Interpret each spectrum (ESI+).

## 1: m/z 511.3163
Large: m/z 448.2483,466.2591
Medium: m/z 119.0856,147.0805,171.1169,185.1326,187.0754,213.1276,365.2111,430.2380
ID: Neutral losses: C2H7N to 466.2591. Low-mass fragments fit 171.1169 C13H15+, 119.0856 C9H11+. Candidate ion formulas, none certain: C30H43N2O5+ 0.35. tR 5.6 min.

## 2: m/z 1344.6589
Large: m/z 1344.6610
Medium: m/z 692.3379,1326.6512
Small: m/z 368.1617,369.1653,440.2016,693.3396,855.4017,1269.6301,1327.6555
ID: Neutral losses: H2O to 1326.6512, C2H5NO2 to 1269.6301. tR 5.8 min.

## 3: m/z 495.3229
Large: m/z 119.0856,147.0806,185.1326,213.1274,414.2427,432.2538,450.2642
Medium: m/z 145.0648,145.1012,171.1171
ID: Neutral losses: C2H7N to 450.2642. Low-mass fragments fit 171.1171 C13H15+, 145.1012 C11H13+, 119.0856 C9H11+. Candidate ion formulas, none certain: C30H43N2O4+ 0.20. tR 5.9 min.

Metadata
Source: Streptomyces sp. BK387
Mass spectrometer: Q Exactive
Study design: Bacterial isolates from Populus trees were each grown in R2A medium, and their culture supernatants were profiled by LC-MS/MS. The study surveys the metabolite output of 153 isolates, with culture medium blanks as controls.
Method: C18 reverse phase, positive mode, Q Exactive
Medium: R2A
Material: culture supernatant
Strain: Streptomyces sp. BK387
Extract: methanol-water (1:1)
Data set: Populus trees 153 microbial isolates
